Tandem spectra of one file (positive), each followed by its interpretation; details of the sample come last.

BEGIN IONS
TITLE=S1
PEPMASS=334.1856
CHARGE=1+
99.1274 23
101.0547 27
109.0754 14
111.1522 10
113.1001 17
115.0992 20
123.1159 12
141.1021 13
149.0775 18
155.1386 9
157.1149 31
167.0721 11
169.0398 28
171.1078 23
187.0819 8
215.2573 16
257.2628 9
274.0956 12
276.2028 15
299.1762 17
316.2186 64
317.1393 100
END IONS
Best ion formula, uncertain: C15H28NO7+. A better scan would help confirm this. Some main peaks are unassigned, so the spectrum may be mixed. Retention 11.6 min.

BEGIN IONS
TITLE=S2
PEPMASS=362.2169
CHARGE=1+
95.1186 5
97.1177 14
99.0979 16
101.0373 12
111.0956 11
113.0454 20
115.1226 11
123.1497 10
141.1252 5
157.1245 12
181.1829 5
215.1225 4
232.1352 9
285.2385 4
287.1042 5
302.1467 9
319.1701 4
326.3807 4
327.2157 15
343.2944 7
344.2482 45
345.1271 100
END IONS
Ion formula C17H32NO7+; adduct and structure open. A better scan would help confirm this. Retention 11.6 min.

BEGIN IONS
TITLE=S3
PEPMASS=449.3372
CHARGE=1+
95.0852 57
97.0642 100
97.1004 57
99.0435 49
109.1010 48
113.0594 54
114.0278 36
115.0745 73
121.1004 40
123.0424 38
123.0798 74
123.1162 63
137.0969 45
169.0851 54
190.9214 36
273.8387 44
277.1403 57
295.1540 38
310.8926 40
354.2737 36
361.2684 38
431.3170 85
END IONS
Best ion formula, uncertain: C26H45N2O4+. A better scan would help confirm this. Estimated probability 0.84. Retention 11.6 min.
Annotated peaks: 95.0852: C7H11+; 97.0642: C6H9O+; 97.1004: C7H13+; 99.0435: C5H7O2+; 109.1010: C8H13+; 113.0594: C6H9O2+; 115.0745: C6H11O2+; 121.1004: C9H13+; 123.0798: C8H11O+; 123.1162: C9H15+; 137.0969: C9H13O+; 169.0851: C9H13O3+

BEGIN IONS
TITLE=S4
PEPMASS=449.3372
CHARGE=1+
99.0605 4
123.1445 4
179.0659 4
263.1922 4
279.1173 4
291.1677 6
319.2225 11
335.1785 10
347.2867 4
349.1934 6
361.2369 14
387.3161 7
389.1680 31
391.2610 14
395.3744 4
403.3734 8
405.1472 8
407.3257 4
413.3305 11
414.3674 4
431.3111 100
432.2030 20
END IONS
Best ion formula, uncertain: C26H45N2O4+. A better scan would help confirm this. Retention 11.6 min.

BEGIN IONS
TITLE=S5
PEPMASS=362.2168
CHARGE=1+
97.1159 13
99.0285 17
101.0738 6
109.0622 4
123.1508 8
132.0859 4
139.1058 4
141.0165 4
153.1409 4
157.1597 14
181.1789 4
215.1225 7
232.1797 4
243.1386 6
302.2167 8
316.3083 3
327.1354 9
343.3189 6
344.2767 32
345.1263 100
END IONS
Ion formula C17H32NO7+; adduct and structure open. A better scan would help confirm this. Retention 11.8 min.

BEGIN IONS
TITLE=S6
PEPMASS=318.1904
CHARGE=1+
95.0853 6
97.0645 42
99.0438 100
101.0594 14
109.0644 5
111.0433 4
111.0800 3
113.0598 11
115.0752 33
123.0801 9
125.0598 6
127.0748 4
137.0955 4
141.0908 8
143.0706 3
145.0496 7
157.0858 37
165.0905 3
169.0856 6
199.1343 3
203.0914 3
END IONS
Likely formula C15H24O6 ([M+NH4]+, ion C15H28NO6+). Estimated probability 0.87. Retention 11.8 min.
Ranked candidates for C15H24O6 [M+NH4]+: 0.11 CC=COC1C(C2COC(C)(C)O2)OC2OC(C)(C)OC21; 0.89 none of these
Annotated peaks: 95.0853: C7H11+; 97.0645: C6H9O+; 99.0438: C5H7O2+; 101.0594: C5H9O2+; 109.0644: C7H9O+; 113.0598: C6H9O2+; 115.0752: C6H11O2+; 123.0801: C8H11O+ (C7H17NO5 lost); 125.0598: C7H9O2+ (C8H19NO4 lost); 141.0908: C8H13O2+ (C7H15NO4 lost); 145.0496: C6H9O4+ (C9H19NO2 lost); 157.0858: C8H13O3+ (C7H15NO3 lost); 169.0856: C9H13O3+ (C6H15NO3 lost)

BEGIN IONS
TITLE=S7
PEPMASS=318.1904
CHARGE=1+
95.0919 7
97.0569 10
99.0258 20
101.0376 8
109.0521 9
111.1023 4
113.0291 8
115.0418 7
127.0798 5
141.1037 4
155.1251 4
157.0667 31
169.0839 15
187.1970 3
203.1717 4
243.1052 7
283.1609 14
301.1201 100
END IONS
Ion formula C15H28NO6+; adduct and structure open. A better scan would help confirm this. Some main peaks are unassigned, so the spectrum may be mixed. Retention 11.9 min.

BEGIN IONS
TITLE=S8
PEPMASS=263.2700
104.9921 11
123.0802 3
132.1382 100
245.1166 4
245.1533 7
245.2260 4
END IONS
Best ion formula, uncertain: C14H35N2O2+. Estimated probability 0.74. Retention 11.9 min.
Annotated peaks: 132.1382: C7H18NO+ (C7H17NO lost)

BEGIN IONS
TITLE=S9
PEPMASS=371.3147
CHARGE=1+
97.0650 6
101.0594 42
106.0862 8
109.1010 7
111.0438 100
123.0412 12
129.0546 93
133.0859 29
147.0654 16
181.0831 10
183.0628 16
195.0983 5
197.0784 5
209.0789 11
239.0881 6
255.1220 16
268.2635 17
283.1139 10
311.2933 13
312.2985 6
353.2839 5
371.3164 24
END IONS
[M+H]+ of C22H42O4; best candidate, uncertain: Di(2-ethylhexyl) adipate, CCCCC(CC)COC(=O)CCCCC(=O)OCC(CC)CCCC. Likely class: Fatty Acyls. Estimated probability 0.66. Retention 11.9 min.
Ranked candidates for C22H42O4 [M+H]+: 0.66 Di(2-ethylhexyl) adipate, CCCCC(CC)COC(=O)CCCCC(=O)OCC(CC)CCCC; 0.11 Dioctyl adipate, CCCCCCCCOC(=O)CCCCC(=O)OCCCCCCCC; 0.23 none of these
Annotated peaks: 97.0650: C6H9O+; 101.0594: C5H9O2+; 109.1010: C8H13+; 111.0438: C6H7O2+; 129.0546: C6H9O3+; 147.0654: C6H11O4+; 311.2933: C20H39O2+ (C2H4O2 lost); 371.3164: C22H43O4+ (precursor)

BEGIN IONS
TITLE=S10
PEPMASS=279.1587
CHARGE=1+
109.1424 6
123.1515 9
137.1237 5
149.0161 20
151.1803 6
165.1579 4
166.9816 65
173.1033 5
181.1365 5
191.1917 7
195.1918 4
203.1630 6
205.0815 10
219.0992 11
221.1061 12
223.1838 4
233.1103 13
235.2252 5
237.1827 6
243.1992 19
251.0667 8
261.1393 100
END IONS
Ion formula C16H23O4+; adduct and structure open. A better scan would help confirm this. Some main peaks are unassigned, so the spectrum may be mixed. Retention 11.9 min.

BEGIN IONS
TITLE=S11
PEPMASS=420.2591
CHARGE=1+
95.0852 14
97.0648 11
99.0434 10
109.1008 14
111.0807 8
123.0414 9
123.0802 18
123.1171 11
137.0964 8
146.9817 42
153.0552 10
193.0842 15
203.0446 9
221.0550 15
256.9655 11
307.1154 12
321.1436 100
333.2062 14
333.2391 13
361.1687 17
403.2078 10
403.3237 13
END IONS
Fragments with one fitting formula: 137.0964 C9H13O+, 123.1171 C9H15+, 123.0802 C8H11O+, 111.0807 C7H11O+, 109.1008 C8H13+, 97.0648 C6H9O+, 95.0852 C7H11+. No confident formula. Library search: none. Retention 11.9 min.

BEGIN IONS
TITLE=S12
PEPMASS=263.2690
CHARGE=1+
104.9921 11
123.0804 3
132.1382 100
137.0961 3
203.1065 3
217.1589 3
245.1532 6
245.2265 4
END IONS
Best ion formula, uncertain: C14H35N2O2+. Estimated probability 0.74. Retention 12.1 min.
Annotated peaks: 132.1382: C7H18NO+ (C7H17NO lost)

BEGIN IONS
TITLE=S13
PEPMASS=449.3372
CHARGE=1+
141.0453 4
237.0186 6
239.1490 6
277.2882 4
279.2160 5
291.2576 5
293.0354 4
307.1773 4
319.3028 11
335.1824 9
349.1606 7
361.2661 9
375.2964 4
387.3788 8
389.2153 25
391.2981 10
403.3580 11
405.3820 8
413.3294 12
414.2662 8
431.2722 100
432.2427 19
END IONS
Best ion formula, uncertain: C26H45N2O4+. A better scan would help confirm this. Some main peaks are unassigned, so the spectrum may be mixed. Retention 12.1 min.

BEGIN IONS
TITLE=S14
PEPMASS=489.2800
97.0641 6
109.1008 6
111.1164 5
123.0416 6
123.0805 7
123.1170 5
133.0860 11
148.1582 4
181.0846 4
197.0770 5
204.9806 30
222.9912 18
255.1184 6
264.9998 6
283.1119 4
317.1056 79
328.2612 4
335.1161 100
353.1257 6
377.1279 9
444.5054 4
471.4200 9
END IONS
Fragments with one fitting formula: 133.0860 C6H13O3+, 123.1170 C9H15+, 123.0805 C8H11O+, 109.1008 C8H13+. No confident formula. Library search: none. Retention 12.2 min.

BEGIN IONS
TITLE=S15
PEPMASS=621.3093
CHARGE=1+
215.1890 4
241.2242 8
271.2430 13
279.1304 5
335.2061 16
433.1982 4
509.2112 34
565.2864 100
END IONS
Ion formula C33H51O7P2+; adduct and structure open. A better scan would help confirm this. Retention 12.2 min.

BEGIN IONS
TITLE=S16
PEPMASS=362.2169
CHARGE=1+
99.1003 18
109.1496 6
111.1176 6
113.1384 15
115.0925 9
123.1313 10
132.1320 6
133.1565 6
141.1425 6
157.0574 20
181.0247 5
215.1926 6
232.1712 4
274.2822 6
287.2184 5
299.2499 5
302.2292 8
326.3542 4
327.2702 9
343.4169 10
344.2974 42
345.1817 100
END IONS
Ion formula C17H32NO7+; adduct and structure open. A better scan would help confirm this. Retention 12.3 min.

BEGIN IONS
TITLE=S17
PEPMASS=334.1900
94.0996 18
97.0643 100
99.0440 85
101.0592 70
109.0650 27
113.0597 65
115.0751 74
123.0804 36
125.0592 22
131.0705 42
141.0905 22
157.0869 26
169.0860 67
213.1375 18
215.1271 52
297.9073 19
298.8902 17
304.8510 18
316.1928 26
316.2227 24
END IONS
Fragments with one fitting formula: 169.0860 C9H13O3+, 141.0905 C8H13O2+, 131.0705 C6H11O3+, 125.0592 C7H9O2+, 123.0804 C8H11O+, 115.0751 C6H11O2+, 113.0597 C6H9O2+, 109.0650 C7H9O+, 101.0592 C5H9O2+, 99.0440 C5H7O2+, 97.0643 C6H9O+. No confident formula. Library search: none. Retention 12.3 min.

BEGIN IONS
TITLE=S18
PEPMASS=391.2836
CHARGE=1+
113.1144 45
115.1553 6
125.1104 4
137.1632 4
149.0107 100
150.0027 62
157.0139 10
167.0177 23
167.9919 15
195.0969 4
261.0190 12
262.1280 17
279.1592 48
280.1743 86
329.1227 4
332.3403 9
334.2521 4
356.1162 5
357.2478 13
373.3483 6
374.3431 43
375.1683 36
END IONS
Best ion formula, uncertain: C24H39O4+. Some main peaks are unassigned, so the spectrum may be mixed. Retention 12.4 min.

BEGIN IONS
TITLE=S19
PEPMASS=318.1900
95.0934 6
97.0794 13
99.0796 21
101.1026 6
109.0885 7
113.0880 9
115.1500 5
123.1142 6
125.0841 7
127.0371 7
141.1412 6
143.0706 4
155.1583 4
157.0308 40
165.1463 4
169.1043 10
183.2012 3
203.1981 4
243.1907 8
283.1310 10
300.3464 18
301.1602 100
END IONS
Ion formula C15H28NO6+; adduct and structure open. A better scan would help confirm this. Retention 12.4 min.

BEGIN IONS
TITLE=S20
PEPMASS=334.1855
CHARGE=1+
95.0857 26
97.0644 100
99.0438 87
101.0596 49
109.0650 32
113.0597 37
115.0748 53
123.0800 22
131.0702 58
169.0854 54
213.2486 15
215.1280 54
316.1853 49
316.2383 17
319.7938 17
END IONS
Best ion formula, uncertain: C15H28NO7+. The call may need more than this one scan. Estimated probability 0.82. Retention 12.5 min.
Annotated peaks: 95.0857: C7H11+; 97.0644: C6H9O+; 99.0438: C5H7O2+; 101.0596: C5H9O2+; 109.0650: C7H9O+; 113.0597: C6H9O2+; 115.0748: C6H11O2+; 123.0800: C8H11O+; 131.0702: C6H11O3+; 169.0854: C9H13O3+ (C6H15NO4 lost); 215.1280: C11H19O4+ (C4H9NO3 lost)

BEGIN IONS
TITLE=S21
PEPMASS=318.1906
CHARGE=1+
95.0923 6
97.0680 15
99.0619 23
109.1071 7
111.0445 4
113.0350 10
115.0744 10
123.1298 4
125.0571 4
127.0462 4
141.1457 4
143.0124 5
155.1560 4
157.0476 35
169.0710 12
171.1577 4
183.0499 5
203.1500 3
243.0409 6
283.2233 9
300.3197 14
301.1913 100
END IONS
Ion formula C15H28NO6+; adduct and structure open. A better scan would help confirm this. Retention 12.5 min.

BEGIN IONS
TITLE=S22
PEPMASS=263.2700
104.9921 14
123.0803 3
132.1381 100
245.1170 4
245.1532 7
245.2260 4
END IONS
Best ion formula, uncertain: C14H35N2O2+. Estimated probability 0.74. Retention 12.5 min.
Annotated peaks: 132.1381: C7H18NO+ (C7H17NO lost)

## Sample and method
Source: Homo sapiens
Acquired on: LTQ Velos ETD
Study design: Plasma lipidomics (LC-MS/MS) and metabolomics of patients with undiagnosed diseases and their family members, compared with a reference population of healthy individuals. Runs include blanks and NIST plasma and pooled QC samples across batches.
Method: LC-MS/MS lipidomics, positive mode
Material: blood plasma
Dataset: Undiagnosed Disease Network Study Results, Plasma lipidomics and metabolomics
